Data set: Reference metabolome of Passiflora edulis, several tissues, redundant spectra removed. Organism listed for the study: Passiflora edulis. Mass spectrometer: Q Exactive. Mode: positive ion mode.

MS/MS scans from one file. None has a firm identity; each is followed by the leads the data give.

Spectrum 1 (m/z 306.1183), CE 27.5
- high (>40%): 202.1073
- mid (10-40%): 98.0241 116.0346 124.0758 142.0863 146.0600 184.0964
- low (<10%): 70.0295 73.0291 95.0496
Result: Ion C12H20NO8+, likely [M+H]+ of C12H19NO8; structure open. Class: Carboxylic acids and derivatives. (p = 0.83).
Fragment ions: m/z 202.1073 C9H16NO4+; m/z 184.0964 C9H14NO3+; m/z 146.0600 C9H8NO+; m/z 142.0863 C7H12NO2+; m/z 124.0758 C7H10NO+; m/z 116.0346 C4H6NO3+; m/z 98.0241 C4H4NO2+; m/z 95.0496 C6H7O+; m/z 73.0291 C3H5O2+; m/z 70.0295 C3H4NO+

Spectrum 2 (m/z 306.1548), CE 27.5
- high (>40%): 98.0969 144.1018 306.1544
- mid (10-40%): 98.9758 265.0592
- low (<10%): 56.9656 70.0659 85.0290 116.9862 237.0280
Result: Ion C13H24NO7+, likely [M+H]+ of C13H23NO7; structure open. (p = 0.75).
Fragment ions: m/z 306.1544 C13H24NO7+ (precursor); m/z 144.1018 C7H14NO2+; m/z 98.0969 C6H12N+; m/z 85.0290 C4H5O2+; m/z 70.0659 C4H8N+

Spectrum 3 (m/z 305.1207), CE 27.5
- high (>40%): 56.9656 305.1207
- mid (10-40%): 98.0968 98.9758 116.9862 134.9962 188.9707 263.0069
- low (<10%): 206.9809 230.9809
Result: Reads as calcium adduct ion (CaC11H25N2O3S+). (p = 0.52)

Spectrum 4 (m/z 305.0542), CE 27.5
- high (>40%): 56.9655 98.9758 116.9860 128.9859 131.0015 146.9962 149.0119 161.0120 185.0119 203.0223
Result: Reads as calcium adduct ion (CaC10H17O8+). (p = 0.68)

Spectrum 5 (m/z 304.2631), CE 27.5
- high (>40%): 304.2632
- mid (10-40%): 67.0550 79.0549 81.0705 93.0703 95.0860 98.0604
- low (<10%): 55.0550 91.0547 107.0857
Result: Tentative composition C20H34NO+. (p = 0.78).
Fragment ions: m/z 304.2632 C20H34NO+ (precursor); m/z 107.0857 C8H11+; m/z 98.0604 C5H8NO+; m/z 95.0860 C7H11+; m/z 93.0703 C7H9+; m/z 91.0547 C7H7+; m/z 81.0705 C6H9+; m/z 79.0549 C6H7+; m/z 67.0550 C5H7+; m/z 55.0550 C4H7+

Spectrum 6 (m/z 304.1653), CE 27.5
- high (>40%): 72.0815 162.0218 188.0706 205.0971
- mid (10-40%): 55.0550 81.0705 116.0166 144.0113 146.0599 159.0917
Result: [M+H]+ of C16H21N3O3; probably Val-trp, CC(C)C(N)C(=O)NC(Cc1c[nH]c2ccccc12)C(=O)O or a near isomer. (p = 0.88).
Chance of each structure for C16H21N3O3 [M+H]+: 0.88 Val-trp, CC(C)C(N)C(=O)NC(Cc1c[nH]c2ccccc12)C(=O)O; 0.04 2-(2-aminopentanoylamino)-3-(1H-indol-3-yl)propanoic acid, CCCC(N)C(=O)NC(Cc1c[nH]c2ccccc12)C(=O)O; 0.08 not listed
Fragment ions: m/z 205.0971 C11H13N2O2+ (C5H9NO lost); m/z 188.0706 C11H10NO2+; m/z 159.0917 C10H11N2+; m/z 146.0599 C9H8NO+; m/z 81.0705 C6H9+; m/z 72.0815 C4H10N+; m/z 55.0550 C4H7+

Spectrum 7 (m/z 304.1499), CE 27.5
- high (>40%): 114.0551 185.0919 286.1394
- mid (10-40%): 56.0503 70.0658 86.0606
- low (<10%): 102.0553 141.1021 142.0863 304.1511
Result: Likely Nicotianamine, NC(CCNC(CCN1CCC1C(=O)O)C(=O)O)C(=O)O (C12H21N3O6, [M+H]+). (p = 0.74).
Chance of each structure for C12H21N3O6 [M+H]+: 0.74 Nicotianamine, NC(CCNC(CCN1CCC1C(=O)O)C(=O)O)C(=O)O; 0.26 not listed
Fragment ions: m/z 304.1511 C12H22N3O6+ (precursor); m/z 286.1394 C12H20N3O5+ (H2O lost); m/z 185.0919 C8H13N2O3+; m/z 142.0863 C7H12NO2+; m/z 141.1021 C7H13N2O+; m/z 114.0551 C5H8NO2+ (piece *CN1CCC1C(=O)O); m/z 102.0553 C4H8NO2+; m/z 86.0606 C4H8NO+; m/z 70.0658 C4H8N+; m/z 56.0503 C3H6N+

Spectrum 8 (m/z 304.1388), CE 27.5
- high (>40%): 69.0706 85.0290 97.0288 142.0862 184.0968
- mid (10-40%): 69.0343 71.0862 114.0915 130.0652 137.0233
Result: Ion C13H22NO7+, likely [M+H]+ of C13H21NO7; structure open. (p = 0.79).
Fragment ions: m/z 184.0968 C9H14NO3+; m/z 142.0862 C7H12NO2+; m/z 137.0233 C7H5O3+; m/z 130.0652 C9H8N+; m/z 114.0915 C6H12NO+; m/z 97.0288 C5H5O2+; m/z 85.0290 C4H5O2+; m/z 71.0862 C5H11+; m/z 69.0706 C5H9+; m/z 69.0343 C4H5O+

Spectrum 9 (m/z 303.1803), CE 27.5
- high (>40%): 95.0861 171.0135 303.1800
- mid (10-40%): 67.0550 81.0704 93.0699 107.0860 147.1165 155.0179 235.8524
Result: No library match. No confident formula. Small ions: 107.0860 C8H11+, 95.0861 C7H11+, 93.0699 C7H9+, 81.0704 C6H9+.

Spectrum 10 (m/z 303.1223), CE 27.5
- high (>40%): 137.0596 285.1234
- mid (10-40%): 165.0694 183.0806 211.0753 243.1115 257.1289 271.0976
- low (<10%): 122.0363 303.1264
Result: Ion C17H19O5+, likely [M+H]+ of C17H18O5; structure open. (p = 0.75).
Fragment ions: m/z 303.1264 C17H19O5+ (precursor); m/z 271.0976 C16H15O4+ (CH4O lost); m/z 211.0753 C14H11O2+ (C3H8O3 lost); m/z 183.0806 C13H11O+; m/z 165.0694 C13H9+; m/z 137.0596 C8H9O2+

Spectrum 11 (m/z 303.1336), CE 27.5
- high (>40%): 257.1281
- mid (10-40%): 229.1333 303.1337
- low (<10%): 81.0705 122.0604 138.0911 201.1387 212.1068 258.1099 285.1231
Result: Ion C16H19N2O4+, likely [M+H]+ of C16H18N2O4; structure open. (p = 0.88).
Chance of each structure for C16H18N2O4 [M+H]+: 0.10 C=CC1=C(C)C(=CC2=C(C)C(CCC(=O)O)C(=O)N2)NC1=O; 0.07 CCC1=C(C)C(=O)NC1=CC1=NC(=O)C(CCC(=O)O)=C1C (in silico); 0.83 not listed
Fragment ions: m/z 303.1337 C16H19N2O4+ (precursor); m/z 285.1231 C16H17N2O3+ (H2O lost); m/z 257.1281 C15H17N2O2+ (CH2O2 lost); m/z 229.1333 C14H17N2O+ (C2H2O3 lost); m/z 212.1068 C14H14NO+ (C2H5NO3 lost); m/z 201.1387 C13H17N2+

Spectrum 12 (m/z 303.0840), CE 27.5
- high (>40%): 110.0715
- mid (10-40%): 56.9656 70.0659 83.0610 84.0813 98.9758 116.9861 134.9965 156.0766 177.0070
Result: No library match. No confident formula. Small ions: 156.0766 C6H10N3O2+, 110.0715 C5H8N3+, 84.0813 C5H10N+, 83.0610 C4H7N2+.

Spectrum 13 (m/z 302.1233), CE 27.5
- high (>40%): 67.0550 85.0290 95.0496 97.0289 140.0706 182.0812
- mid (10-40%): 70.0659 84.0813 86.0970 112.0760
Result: Ion C13H20NO7+, likely [M+H]+ of C13H19NO7; structure open. (p = 0.83).
Chance of each structure for C13H19NO7 [M+H]+: 0.39 CCC1=C(C)C(=O)N(C2OC(CO)C(O)C(O)C2O)C1=O; 0.61 not listed
Fragment ions: m/z 182.0812 C9H12NO3+; m/z 140.0706 C7H10NO2+; m/z 112.0760 C6H10NO+; m/z 97.0289 C5H5O2+; m/z 95.0496 C6H7O+; m/z 86.0970 C5H12N+; m/z 85.0290 C4H5O2+; m/z 84.0813 C5H10N+; m/z 70.0659 C4H8N+; m/z 67.0550 C5H7+

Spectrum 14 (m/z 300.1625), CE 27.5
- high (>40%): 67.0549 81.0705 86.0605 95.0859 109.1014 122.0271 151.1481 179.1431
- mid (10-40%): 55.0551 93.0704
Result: Ion C15H26NO3S+, likely [M+H]+ of C15H25NO3S; structure open. (p = 0.84).
Fragment ions: m/z 179.1431 C12H19O+; m/z 151.1481 C11H19+; m/z 122.0271 C3H8NO2S+; m/z 109.1014 C8H13+; m/z 95.0859 C7H11+; m/z 93.0704 C7H9+; m/z 86.0605 C4H8NO+; m/z 81.0705 C6H9+; m/z 67.0549 C5H7+; m/z 55.0551 C4H7+

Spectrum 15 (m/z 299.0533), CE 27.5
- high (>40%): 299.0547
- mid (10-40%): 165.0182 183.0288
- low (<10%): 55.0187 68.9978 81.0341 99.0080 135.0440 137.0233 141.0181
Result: Tentative composition C16H11O6+. (p = 0.67).
Fragment ions: m/z 299.0547 C16H11O6+ (precursor); m/z 183.0288 C8H7O5+; m/z 165.0182 C8H5O4+; m/z 141.0181 C6H5O4+; m/z 137.0233 C7H5O3+; m/z 135.0440 C8H7O2+; m/z 81.0341 C5H5O+; m/z 68.9978 C3HO2+; m/z 55.0187 C3H3O+

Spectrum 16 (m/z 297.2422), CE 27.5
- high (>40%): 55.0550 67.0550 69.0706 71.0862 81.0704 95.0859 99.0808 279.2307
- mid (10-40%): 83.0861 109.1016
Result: A weak lead: FA 18:1;O2, C18H34O4, [M+H-H2O]+. (p = 0.54).
Fragment ions: m/z 109.1016 C8H13+; m/z 99.0808 C6H11O+; m/z 95.0859 C7H11+; m/z 83.0861 C6H11+; m/z 81.0704 C6H9+; m/z 71.0862 C5H11+; m/z 69.0706 C5H9+; m/z 67.0550 C5H7+; m/z 55.0550 C4H7+

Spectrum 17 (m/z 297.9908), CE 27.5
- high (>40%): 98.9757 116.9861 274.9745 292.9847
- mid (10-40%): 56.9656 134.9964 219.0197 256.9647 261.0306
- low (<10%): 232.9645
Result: Reads as inorganic or metal-containing ion. (p = 0.80)

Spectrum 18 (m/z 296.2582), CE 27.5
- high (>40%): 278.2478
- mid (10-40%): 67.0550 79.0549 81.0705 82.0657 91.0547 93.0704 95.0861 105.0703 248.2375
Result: Ion C18H34NO2+, likely [M+H]+ of C18H33NO2; structure open. (p = 0.96).
Fragment ions: m/z 278.2478 C18H32NO+ (H2O lost); m/z 248.2375 C17H30N+ (CH4O2 lost); m/z 105.0703 C8H9+; m/z 95.0861 C7H11+; m/z 93.0704 C7H9+; m/z 91.0547 C7H7+; m/z 82.0657 C5H8N+; m/z 81.0705 C6H9+; m/z 79.0549 C6H7+; m/z 67.0550 C5H7+

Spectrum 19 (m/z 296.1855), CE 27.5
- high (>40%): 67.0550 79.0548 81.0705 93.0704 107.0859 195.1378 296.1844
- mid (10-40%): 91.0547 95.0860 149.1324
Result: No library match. No confident formula. Small ions: 149.1324 C11H17+, 107.0859 C8H11+, 95.0860 C7H11+, 93.0704 C7H9+, 91.0547 C7H7+, 81.0705 C6H9+, 79.0548 C6H7+.

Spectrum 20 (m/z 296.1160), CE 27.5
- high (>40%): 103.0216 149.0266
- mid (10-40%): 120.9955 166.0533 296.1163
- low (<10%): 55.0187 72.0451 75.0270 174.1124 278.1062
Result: Ion C11H22NO6S+, likely [M+H]+ of C11H21NO6S; structure open. (p = 0.83).
Fragment ions: m/z 296.1163 C11H22NO6S+ (precursor); m/z 278.1062 C11H20NO5S+ (H2O lost); m/z 174.1124 C8H16NO3+; m/z 166.0533 C5H12NO3S+; m/z 149.0266 C5H9O3S+; m/z 120.9955 C3H5O3S+; m/z 103.0216 C4H7OS+; m/z 75.0270 C3H7S+; m/z 72.0451 C3H6NO+; m/z 55.0187 C3H3O+

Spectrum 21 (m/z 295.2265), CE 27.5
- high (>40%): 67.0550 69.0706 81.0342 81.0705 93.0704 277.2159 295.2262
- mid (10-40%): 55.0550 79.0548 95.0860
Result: A weak lead: FA 18:3;O, C18H30O3, [M+H]+. (p = 0.55).
Fragment ions: m/z 295.2262 C18H31O3+ (precursor); m/z 277.2159 C18H29O2+ (H2O lost); m/z 95.0860 C7H11+; m/z 93.0704 C7H9+; m/z 81.0705 C6H9+; m/z 81.0342 C5H5O+; m/z 79.0548 C6H7+; m/z 69.0706 C5H9+; m/z 67.0550 C5H7+; m/z 55.0550 C4H7+

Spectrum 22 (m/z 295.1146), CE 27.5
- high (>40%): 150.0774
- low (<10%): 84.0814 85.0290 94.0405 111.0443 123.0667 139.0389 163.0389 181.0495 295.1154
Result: Tentative composition C11H15N6O4+. (p = 0.56).
Chance of each structure for C11H14N6O4 [M+H]+: 0.16 CNc1ncnc2c1ncn2C1OC(C(=O)O)C(N)C1O; 0.04 CC(O)C(NC(=O)N(C)c1ncnc2nc[nH]c12)C(=O)O; 0.80 not listed
Fragment ions: m/z 295.1154 C11H15N6O4+ (precursor); m/z 139.0389 C7H7O3+; m/z 85.0290 C4H5O2+

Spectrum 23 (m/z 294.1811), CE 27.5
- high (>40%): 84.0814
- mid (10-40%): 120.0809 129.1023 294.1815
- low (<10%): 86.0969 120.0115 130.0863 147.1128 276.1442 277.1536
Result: [M+H]+ of C15H23N3O3; a weak lead is Lysylphenylalanine, NCCCCC(N)C(=O)NC(Cc1ccccc1)C(=O)O or something close to it. (p = 0.55).
Chance of each structure for C15H23N3O3 [M+H]+: 0.55 Lysylphenylalanine, NCCCCC(N)C(=O)NC(Cc1ccccc1)C(=O)O; 0.06 phenylalanyllysine, NCCCCC(NC(=O)C(N)Cc1ccccc1)C(=O)O; 0.39 not listed
Fragment ions: m/z 294.1815 C15H24N3O3+ (precursor); m/z 147.1128 C6H15N2O2+; m/z 130.0863 C6H12NO2+; m/z 129.1023 C6H13N2O+; m/z 120.0809 C8H10N+; m/z 86.0969 C5H12N+; m/z 84.0814 C5H10N+

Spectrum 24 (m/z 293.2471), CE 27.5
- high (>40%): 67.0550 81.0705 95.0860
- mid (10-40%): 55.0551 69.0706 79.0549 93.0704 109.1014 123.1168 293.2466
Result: A weak lead: FA 18:3 methyl ester, C19H32O2, [M+H]+. (p = 0.59).
Fragment ions: m/z 293.2466 C19H33O2+ (precursor); m/z 123.1168 C9H15+; m/z 109.1014 C8H13+; m/z 95.0860 C7H11+; m/z 93.0704 C7H9+; m/z 81.0705 C6H9+; m/z 79.0549 C6H7+; m/z 69.0706 C5H9+; m/z 67.0550 C5H7+; m/z 55.0551 C4H7+

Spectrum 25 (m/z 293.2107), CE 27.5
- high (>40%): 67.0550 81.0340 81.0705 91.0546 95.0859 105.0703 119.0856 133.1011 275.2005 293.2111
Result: Ion C18H29O3+, likely [M+H]+ of C18H28O3; structure open. (p = 0.80).
Fragment ions: m/z 293.2111 C18H29O3+ (precursor); m/z 275.2005 C18H27O2+ (H2O lost); m/z 133.1011 C10H13+; m/z 119.0856 C9H11+; m/z 105.0703 C8H9+; m/z 95.0859 C7H11+; m/z 91.0546 C7H7+; m/z 81.0705 C6H9+; m/z 81.0340 C5H5O+; m/z 67.0550 C5H7+

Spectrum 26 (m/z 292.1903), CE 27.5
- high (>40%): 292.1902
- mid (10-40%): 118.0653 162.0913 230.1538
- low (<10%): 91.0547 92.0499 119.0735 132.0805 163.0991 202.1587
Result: Ion C17H26NO3+, likely [M+H]+ of C17H25NO3; structure open. (p = 0.75).
Fragment ions: m/z 292.1902 C17H26NO3+ (precursor); m/z 230.1538 C15H20NO+ (C2H6O2 lost); m/z 202.1587 C14H20N+ (C3H6O3 lost); m/z 163.0991 C10H13NO+•; m/z 162.0913 C10H12NO+; m/z 132.0805 C9H10N+; m/z 119.0735 C8H9N+•; m/z 118.0653 C8H8N+; m/z 92.0499 C6H6N+; m/z 91.0547 C7H7+

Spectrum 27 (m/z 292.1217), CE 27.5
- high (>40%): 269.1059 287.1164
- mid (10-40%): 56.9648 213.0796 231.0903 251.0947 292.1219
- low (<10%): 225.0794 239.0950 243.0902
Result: Reads as metal adduct ion. (p = 0.78)

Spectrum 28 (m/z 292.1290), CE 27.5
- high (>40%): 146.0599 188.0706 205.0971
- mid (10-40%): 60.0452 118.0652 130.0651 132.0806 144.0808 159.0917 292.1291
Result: [M+H]+ of C14H17N3O4; probably NC(CO)C(=O)NC(Cc1c[nH]c2ccccc12)C(=O)O or a near isomer. (p = 0.73).
Chance of each structure for C14H17N3O4 [M+H]+: 0.73 NC(CO)C(=O)NC(Cc1c[nH]c2ccccc12)C(=O)O; 0.27 not listed
Fragment ions: m/z 292.1291 C14H18N3O4+ (precursor); m/z 205.0971 C11H13N2O2+ (C3H5NO2 lost); m/z 188.0706 C11H10NO2+; m/z 159.0917 C10H11N2+; m/z 146.0599 C9H8NO+; m/z 144.0808 C10H10N+; m/z 132.0806 C9H10N+; m/z 130.0651 C9H8N+; m/z 118.0652 C8H8N+; m/z 60.0452 C2H6NO+

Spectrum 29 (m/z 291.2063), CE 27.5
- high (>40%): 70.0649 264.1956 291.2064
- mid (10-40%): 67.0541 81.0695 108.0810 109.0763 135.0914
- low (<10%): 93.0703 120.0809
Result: Tentative composition C17H27N2O2+. (p = 0.59).
Fragment ions: m/z 291.2064 C17H27N2O2+ (precursor); m/z 264.1956 C16H26NO2+ (HCN lost); m/z 135.0914 C8H11N2+; m/z 120.0809 C8H10N+; m/z 109.0763 C6H9N2+; m/z 108.0810 C7H10N+; m/z 93.0703 C7H9+; m/z 81.0695 C6H9+; m/z 70.0649 C4H8N+; m/z 67.0541 C5H7+

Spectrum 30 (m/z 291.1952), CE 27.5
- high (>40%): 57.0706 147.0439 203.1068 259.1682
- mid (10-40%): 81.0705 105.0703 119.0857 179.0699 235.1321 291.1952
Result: [M+H]+ of C18H26O3; a weak lead is COC(=O)C=Cc1cc(C(C)(C)C)c(O)c(C(C)(C)C)c1 or something close to it. (p = 0.50).
Chance of each structure for C18H26O3 [M+H]+: 0.26 COC(=O)C=Cc1cc(C(C)(C)C)c(O)c(C(C)(C)C)c1; 0.03 COC(=O)C=Cc1cc(C(C)(C)C)cc(C(C)(C)C)c1O; 0.71 not listed
Fragment ions: m/z 291.1952 C18H27O3+ (precursor); m/z 203.1068 C13H15O2+ (C5H12O lost); m/z 179.0699 C10H11O3+; m/z 147.0439 C9H7O2+; m/z 119.0857 C9H11+; m/z 105.0703 C8H9+; m/z 81.0705 C6H9+; m/z 57.0706 C4H9+

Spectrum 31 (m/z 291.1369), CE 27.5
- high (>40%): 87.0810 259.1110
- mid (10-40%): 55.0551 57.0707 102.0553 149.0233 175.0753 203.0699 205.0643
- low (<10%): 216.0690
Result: Tentative composition C12H23N2O4S+. (p = 0.78).
Fragment ions: m/z 259.1110 C11H19N2O3S+ (CH4O lost); m/z 216.0690 C9H14NO3S+ (C3H9NO lost); m/z 205.0643 C7H13N2O3S+ (C5H10O lost); m/z 175.0753 C11H11O2+; m/z 149.0233 C8H5O3+; m/z 102.0553 C4H8NO2+; m/z 87.0810 C5H11O+; m/z 57.0707 C4H9+; m/z 55.0551 C4H7+

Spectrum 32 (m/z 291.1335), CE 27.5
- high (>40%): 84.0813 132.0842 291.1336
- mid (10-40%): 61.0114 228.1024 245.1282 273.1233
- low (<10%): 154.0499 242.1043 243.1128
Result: Ion C15H19N2O4+, likely [M+H]+ of C15H18N2O4; structure open. (p = 0.71).
Fragment ions: m/z 291.1336 C15H19N2O4+ (precursor); m/z 273.1233 C15H17N2O3+ (H2O lost); m/z 245.1282 C14H17N2O2+ (CH2O2 lost); m/z 243.1128 C14H15N2O2+ (CH4O2 lost); m/z 228.1024 C14H14NO2+ (CH5NO2 lost); m/z 154.0499 C7H8NO3+; m/z 84.0813 C5H10N+

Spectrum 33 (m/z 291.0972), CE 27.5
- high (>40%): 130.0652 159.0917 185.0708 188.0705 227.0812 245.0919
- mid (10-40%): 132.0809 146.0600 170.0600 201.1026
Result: [M+H]+ of C14H14N2O5; best candidate, uncertain: Malonyltryptophan, O=C(O)CC(=O)NC(Cc1c[nH]c2ccccc12)C(=O)O. Class: Carboxylic acids and derivatives. (p = 0.68).
Chance of each structure for C14H14N2O5 [M+H]+: 0.68 Malonyltryptophan, O=C(O)CC(=O)NC(Cc1c[nH]c2ccccc12)C(=O)O; 0.32 not listed
Fragment ions: m/z 245.0919 C13H13N2O3+ (CH2O2 lost); m/z 227.0812 C13H11N2O2+ (CH2O2 + H2O lost); m/z 201.1026 C12H13N2O+ (C2H2O4 lost); m/z 188.0705 C11H10NO2+; m/z 185.0708 C11H9N2O+; m/z 170.0600 C11H8NO+; m/z 159.0917 C10H11N2+; m/z 146.0600 C9H8NO+; m/z 132.0809 C9H10N+; m/z 130.0652 C9H8N+

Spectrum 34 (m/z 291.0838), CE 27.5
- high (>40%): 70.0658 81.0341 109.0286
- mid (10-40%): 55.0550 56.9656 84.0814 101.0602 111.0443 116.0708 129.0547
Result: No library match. No confident formula. Small ions: 129.0547 C6H9O3+, 116.0708 C5H10NO2+, 111.0443 C6H7O2+, 109.0286 C6H5O2+, 101.0602 C5H9O2+, 84.0814 C5H10N+, 81.0341 C5H5O+.
